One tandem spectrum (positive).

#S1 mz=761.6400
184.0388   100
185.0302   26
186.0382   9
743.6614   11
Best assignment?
Ion formula probably C43H88N2O6P+. The selected precursor is its M+2 isotope peak. Eluted at 21.9 min.

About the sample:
Organism: Homo sapiens
Mass spectrometer: LTQ Velos ETD
Run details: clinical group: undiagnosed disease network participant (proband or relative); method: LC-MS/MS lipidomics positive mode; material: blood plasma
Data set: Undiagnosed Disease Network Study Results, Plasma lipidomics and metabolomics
